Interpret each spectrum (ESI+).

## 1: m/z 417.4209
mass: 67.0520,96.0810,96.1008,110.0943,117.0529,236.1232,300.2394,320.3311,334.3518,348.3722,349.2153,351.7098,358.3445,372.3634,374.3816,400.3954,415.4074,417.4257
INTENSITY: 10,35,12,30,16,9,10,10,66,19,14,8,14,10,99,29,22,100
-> Losses from the precursor: C3H9N to 358.3445. Small ions: 96.0810 C6H10N+. No formula scored well. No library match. tR 3.1 min.

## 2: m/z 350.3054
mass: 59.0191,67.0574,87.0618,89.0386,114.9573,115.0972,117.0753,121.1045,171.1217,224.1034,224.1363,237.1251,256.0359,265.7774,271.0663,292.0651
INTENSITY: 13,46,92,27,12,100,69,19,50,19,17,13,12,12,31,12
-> Small ions: 115.0972 C4H11N4+, 89.0386 C7H5+. No formula scored well. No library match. tR 3.2 min.

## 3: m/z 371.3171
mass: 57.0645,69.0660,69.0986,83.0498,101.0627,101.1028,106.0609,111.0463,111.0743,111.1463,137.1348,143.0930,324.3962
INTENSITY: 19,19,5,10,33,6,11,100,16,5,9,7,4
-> Tentative composition C22H43O4+. Much of the strong signal is not assigned to this ion. tR 3.4 min.

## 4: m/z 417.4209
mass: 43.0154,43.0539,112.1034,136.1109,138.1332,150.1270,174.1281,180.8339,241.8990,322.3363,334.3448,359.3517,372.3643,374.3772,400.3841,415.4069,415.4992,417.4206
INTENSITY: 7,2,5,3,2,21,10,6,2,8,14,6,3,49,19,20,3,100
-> Small ions: 150.1270 C10H16N+, 136.1109 C9H14N+. No formula scored well. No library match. tR 3.5 min.

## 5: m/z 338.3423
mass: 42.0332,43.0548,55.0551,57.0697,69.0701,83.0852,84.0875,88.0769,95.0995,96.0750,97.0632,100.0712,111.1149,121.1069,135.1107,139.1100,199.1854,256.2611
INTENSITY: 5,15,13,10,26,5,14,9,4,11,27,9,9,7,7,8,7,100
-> Tentative composition C22H44NO+. A better scan would help confirm this. tR 3.6 min.

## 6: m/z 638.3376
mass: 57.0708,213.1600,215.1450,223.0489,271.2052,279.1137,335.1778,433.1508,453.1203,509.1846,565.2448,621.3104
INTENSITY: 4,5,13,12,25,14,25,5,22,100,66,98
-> Tentative composition C33H54NO7P2+. Estimated probability 0.59. tR 3.6 min.
Assigned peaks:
- 621.3104 = C33H51O7P2+
- 565.2448 = C29H43O7P2+
- 509.1846 = C25H35O7P2+
- 453.1203 = C21H27O7P2+
- 433.1508 = C19H31O7P2+
- 335.1778 = C26H23+
- 279.1137 = C15H20O3P+
- 271.2052 = C19H27O+
- 223.0489 = C4H17O6P2+
Candidates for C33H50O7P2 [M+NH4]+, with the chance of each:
- 39% CC(C)(C)c1ccc(OP2OCC3(CO2)COP(=O)(Oc2ccc(C(C)(C)C)cc2C(C)(C)C)OC3)c(C(C)(C)C)c1
- 61% something else

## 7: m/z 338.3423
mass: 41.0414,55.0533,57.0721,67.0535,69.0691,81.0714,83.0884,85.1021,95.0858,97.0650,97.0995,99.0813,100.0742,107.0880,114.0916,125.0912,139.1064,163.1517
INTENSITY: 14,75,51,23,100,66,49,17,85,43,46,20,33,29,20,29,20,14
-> Composition C22H44NO+; not identified further. A better scan would help confirm this. tR 3.7 min.

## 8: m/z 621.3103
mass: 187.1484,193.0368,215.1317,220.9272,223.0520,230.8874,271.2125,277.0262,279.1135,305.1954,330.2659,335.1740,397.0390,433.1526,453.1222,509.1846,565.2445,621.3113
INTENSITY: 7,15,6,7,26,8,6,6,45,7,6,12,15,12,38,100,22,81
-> Ion C33H51O7P2+, likely [M+H]+ of C33H50O7P2; structure open. A better scan would help confirm this. Estimated probability 0.85. tR 3.7 min.
Assigned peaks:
- 621.3113 = C33H51O7P2+ (precursor)
- 565.2445 = C29H43O7P2+
- 509.1846 = C25H35O7P2+
- 453.1222 = C21H27O7P2+
- 433.1526 = C19H31O7P2+
- 335.1740 = C12H33O6P2+
- 279.1135 = C15H20O3P+
- 223.0520 = C11H12O3P+
- 187.1484 = C14H19+
Candidates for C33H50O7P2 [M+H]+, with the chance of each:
- 29% CC(C)(C)c1ccc(OP2OCC3(CO2)COP(=O)(Oc2ccc(C(C)(C)C)cc2C(C)(C)C)OC3)c(C(C)(C)C)c1
- 3% CC(C)(C)c1ccc(OP2(=O)OCC3(CO2)COP(=O)(c2ccc(C(C)(C)C)cc2C(C)(C)C)OC3)c(C(C)(C)C)c1 (in silico)
- 68% something else

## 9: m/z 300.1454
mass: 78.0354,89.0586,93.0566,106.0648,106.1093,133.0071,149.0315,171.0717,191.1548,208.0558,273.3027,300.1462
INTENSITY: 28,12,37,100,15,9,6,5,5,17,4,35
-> Small ions: 106.0648 C7H8N+. Ranked ion formulas (unconfirmed): C14H22NO6+ (31% of fragment height). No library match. tR 3.9 min.

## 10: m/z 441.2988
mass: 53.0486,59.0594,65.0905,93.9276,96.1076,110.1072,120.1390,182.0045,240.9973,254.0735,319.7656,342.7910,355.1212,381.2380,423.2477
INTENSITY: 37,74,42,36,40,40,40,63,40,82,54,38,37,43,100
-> Tentative composition C26H42NaO4+. This ion alone may not settle the call. Much of the strong signal is not assigned to this ion. tR 3.9 min.

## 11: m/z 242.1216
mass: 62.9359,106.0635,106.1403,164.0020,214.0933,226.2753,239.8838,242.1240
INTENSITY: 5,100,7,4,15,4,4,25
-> Tentative composition C12H20NO2S+. A better scan would help confirm this. Much of the strong signal is not assigned to this ion. tR 3.9 min.

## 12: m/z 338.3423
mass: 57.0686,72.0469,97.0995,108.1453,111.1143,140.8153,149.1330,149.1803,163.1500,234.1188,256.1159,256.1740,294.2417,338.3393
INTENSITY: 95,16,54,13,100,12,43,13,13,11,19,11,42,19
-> Tentative composition C22H44NO+. A better scan would help confirm this. Much of the strong signal is not assigned to this ion. tR 4.1 min.

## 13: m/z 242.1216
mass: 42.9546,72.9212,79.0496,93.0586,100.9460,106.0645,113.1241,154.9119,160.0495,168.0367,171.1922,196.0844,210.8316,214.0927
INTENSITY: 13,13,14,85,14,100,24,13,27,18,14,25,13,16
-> Ion C12H20NO2S+, likely [M+H]+ of C12H19NO2S; structure open. Much of the strong signal is not assigned to this ion. tR 4.1 min.

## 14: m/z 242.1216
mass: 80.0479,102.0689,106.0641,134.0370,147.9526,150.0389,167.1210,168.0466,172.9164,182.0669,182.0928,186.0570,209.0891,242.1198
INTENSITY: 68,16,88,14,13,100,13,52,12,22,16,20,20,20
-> Losses from the precursor: C4H8 to 186.0570. Small ions: 106.0641 C7H8N+. No formula scored well. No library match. tR 4.5 min.

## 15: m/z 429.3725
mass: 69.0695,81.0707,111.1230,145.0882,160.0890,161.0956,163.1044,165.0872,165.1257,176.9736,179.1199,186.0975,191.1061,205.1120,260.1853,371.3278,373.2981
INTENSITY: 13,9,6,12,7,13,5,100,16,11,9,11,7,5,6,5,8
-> Tentative composition C29H49O2+. A better scan would help confirm this. Much of the strong signal is not assigned to this ion. tR 4.6 min.

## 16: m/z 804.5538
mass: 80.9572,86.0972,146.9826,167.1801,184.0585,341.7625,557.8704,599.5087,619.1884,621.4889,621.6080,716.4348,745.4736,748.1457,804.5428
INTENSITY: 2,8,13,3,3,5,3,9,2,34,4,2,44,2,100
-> Tentative composition C44H80NNaO8P+. A better scan would help confirm this. tR 4.7 min.

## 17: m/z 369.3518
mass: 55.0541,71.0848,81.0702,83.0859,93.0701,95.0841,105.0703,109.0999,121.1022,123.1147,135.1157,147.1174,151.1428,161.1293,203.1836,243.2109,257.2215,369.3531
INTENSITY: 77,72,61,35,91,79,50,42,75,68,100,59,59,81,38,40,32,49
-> Composition C27H45+; not identified further. tR 4.9 min.

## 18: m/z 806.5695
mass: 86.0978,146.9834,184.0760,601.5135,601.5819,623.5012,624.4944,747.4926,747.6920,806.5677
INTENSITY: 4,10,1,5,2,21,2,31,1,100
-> Likely the lipid PC 36:3 (C44H82NO8P, [M+Na]+). Estimated probability 0.81. tR 5.2 min.
Assigned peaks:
- 806.5677 = C44H82NNaO8P+ (precursor)
- 747.4926 = C41H73NaO8P+
- 601.5135 = C37H70NaO4+
- 184.0760 = C12H10NO+
- 146.9834 = C4H4O4P+

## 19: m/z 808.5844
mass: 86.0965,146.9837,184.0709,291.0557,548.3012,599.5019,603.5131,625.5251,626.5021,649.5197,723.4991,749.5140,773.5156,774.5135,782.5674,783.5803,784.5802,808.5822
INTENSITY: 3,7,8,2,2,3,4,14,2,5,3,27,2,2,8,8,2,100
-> Composition C44H84NNaO8P+; not identified further. tR 5.6 min.

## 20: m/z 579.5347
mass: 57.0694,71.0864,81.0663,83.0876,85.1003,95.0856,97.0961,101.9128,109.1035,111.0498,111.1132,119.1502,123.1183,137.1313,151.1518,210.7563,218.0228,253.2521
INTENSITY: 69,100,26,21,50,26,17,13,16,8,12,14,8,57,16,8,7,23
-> Small ions: 137.1313 C10H17+, 95.0856 C7H11+, 85.1003 C6H13+, 57.0694 C4H9+. No formula scored well. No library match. tR 5.7 min.

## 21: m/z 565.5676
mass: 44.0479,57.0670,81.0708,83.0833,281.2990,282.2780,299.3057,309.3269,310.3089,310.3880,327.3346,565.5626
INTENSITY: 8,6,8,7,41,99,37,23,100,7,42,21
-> Tentative composition C36H73N2O2+. This spectrum alone may not be enough to confirm it. Estimated probability 0.83. tR 6.6 min.
Assigned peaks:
- 565.5626 = C36H73N2O2+ (precursor)
- 327.3346 = C20H43N2O+
- 310.3089 = C20H40NO+
- 299.3057 = C18H39N2O+
- 282.2780 = C18H36NO+
Candidates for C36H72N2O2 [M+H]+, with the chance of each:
- 11% N-[2-(hexadecanoylamino)ethyl]octadecanamide, CCCCCCCCCCCCCCCCCC(=O)NCCNC(=O)CCCCCCCCCCCCCCC
- 5% CCCCCCCCCCCCCCCC(=O)NCCN(CC)C(=O)CCCCCCCCCCCCCCC (in silico)
- 84% something else

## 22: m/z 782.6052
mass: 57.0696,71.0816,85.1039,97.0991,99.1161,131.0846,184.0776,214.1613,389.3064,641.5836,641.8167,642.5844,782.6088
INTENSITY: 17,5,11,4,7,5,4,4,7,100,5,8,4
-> Tentative composition C45H85NO7P+. A better scan would help confirm this. Estimated probability 0.87. tR 6.7 min.
Assigned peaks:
- 782.6088 = C45H85NO7P+ (precursor)
- 641.5836 = C43H77O3+
- 131.0846 = C10H11+
- 99.1161 = C7H15+
- 57.0696 = C4H9+

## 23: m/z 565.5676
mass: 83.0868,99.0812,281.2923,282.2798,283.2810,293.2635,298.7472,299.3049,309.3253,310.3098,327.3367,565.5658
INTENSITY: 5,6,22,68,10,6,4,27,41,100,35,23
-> Tentative composition C36H73N2O2+. This spectrum alone may not be enough to confirm it. Estimated probability 0.83. tR 6.7 min.
Assigned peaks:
- 565.5658 = C36H73N2O2+ (precursor)
- 327.3367 = C20H43N2O+
- 310.3098 = C20H40NO+
- 309.3253 = C20H41N2+
- 299.3049 = C18H39N2O+
Candidates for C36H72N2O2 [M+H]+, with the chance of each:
- 11% N-[2-(hexadecanoylamino)ethyl]octadecanamide, CCCCCCCCCCCCCCCCCC(=O)NCCNC(=O)CCCCCCCCCCCCCCC
- 5% CCCCCCCCCCCCCCCC(=O)NCCN(CC)C(=O)CCCCCCCCCCCCCCC (in silico)
- 84% something else

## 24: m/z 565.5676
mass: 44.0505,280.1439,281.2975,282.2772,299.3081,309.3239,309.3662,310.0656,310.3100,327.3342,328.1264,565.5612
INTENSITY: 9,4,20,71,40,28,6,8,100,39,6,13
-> Tentative composition C36H73N2O2+. This spectrum alone may not be enough to confirm it. Estimated probability 0.83. tR 6.9 min.
Assigned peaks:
- 565.5612 = C36H73N2O2+ (precursor)
- 310.3100 = C20H40NO+
- 309.3239 = C20H41N2+
- 282.2772 = C18H36NO+
Candidates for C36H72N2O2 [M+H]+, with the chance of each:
- 11% N-[2-(hexadecanoylamino)ethyl]octadecanamide, CCCCCCCCCCCCCCCCCC(=O)NCCNC(=O)CCCCCCCCCCCCCCC
- 5% CCCCCCCCCCCCCCCC(=O)NCCN(CC)C(=O)CCCCCCCCCCCCCCC (in silico)
- 84% something else

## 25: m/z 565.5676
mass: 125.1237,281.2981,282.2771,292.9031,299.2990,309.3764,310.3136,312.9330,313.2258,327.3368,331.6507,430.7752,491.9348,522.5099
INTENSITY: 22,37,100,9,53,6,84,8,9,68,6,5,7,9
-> Composition C36H73N2O2+; not identified further. A better scan would help confirm this. tR 7.2 min.

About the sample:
Organism or sample type: Canis lupus familiaris
Method: LC-QTOF CSH column, positive mode, MS/MS
Material: ileum contents (pooled)
Title: Metabolomics Workbench ST000328 - GNPS - Primary metabolites at different points along dog gastrointestinal tract (CSH chromatography)
Keywords: Metabolomics Workbench, ST000328, Metabolomics
MassIVE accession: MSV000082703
